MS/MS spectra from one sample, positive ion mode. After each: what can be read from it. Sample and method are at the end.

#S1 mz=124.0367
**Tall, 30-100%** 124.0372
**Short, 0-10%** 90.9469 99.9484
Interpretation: Best ion formula, uncertain: C4H7NNaO2+. A better scan would help confirm this. Retention time: 36 s.

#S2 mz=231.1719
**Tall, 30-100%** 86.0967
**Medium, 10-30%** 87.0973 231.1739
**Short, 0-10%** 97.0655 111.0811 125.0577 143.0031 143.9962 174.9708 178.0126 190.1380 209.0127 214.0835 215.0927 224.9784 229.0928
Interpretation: C11H23N2O3+; most likely C11H22N2O3 as [M+H]+. No structure assigned. A better scan would help confirm this. Retention time: 43 s.
Peak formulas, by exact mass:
  111.0811 C7H11O+ loss of C4H12N2O2
  97.0655 C6H9O+ loss of C5H14N2O2
  86.0967 C5H12N+ loss of C6H11NO3

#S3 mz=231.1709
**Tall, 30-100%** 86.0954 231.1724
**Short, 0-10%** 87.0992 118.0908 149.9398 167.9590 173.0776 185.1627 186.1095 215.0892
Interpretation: C11H23N2O3+; most likely C11H22N2O3 as [M+H]+. No structure assigned. Class: Carboxylic acids and derivatives. A better scan would help confirm this. Retention time: 43 s.
Peak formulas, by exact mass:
  231.1724 C11H23N2O3+ (precursor)
  86.0954 C5H12N+ loss of C6H11NO3
